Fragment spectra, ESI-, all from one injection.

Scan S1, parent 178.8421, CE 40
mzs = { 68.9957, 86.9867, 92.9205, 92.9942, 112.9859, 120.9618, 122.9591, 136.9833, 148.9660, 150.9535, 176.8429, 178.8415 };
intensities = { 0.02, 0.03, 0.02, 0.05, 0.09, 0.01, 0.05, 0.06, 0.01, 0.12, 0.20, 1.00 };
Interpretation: Reads as inorganic or metal-containing ion. Elutes at 460 s.

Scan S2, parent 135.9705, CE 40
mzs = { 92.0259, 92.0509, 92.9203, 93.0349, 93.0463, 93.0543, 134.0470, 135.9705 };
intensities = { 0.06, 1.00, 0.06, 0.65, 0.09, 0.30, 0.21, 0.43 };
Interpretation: Best ion formula, uncertain: C2H2NO4S-. The spectrum may be mixed. Elutes at 459 s.

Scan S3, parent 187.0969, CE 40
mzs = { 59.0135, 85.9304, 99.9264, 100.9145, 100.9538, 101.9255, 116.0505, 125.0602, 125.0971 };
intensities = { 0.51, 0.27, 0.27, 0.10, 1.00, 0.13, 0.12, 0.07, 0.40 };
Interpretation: The ion is C9H15O4-. Some main peaks are unassigned, so the spectrum may be mixed. The spectrum may be mixed. Elutes at 458 s.

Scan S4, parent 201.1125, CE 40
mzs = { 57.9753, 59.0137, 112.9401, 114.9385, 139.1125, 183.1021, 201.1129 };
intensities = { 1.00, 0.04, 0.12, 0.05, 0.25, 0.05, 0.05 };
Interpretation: The ion is C10H17O4-. Some main peaks are unassigned, so the spectrum may be mixed. The spectrum may be mixed. Elutes at 458 s.

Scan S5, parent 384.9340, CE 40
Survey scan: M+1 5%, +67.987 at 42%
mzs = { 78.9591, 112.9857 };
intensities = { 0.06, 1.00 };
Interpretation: Reads as inorganic or metal-containing ion. Elutes at 460 s.

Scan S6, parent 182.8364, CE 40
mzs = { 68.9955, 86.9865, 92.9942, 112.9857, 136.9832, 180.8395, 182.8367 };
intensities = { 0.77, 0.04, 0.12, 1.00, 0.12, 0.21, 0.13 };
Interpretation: Reads as inorganic or metal-containing ion. The spectrum may be mixed. Elutes at 458 s.

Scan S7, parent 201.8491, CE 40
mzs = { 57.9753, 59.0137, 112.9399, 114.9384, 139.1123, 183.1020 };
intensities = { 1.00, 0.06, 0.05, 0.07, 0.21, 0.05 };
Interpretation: Reads as inorganic or metal-containing ion. The spectrum may be mixed. Elutes at 461 s.

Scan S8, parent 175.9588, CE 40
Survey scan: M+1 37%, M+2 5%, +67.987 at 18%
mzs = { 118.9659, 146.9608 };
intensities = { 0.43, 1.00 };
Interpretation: Reads as inorganic or metal-containing ion. Elutes at 459 s.

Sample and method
Source: Caenorhabditis elegans
Sample: treatment: heat shock; method: negative mode; fraction: 4.5-5 min; fractionation: fraction 4.5-5 min
Dataset: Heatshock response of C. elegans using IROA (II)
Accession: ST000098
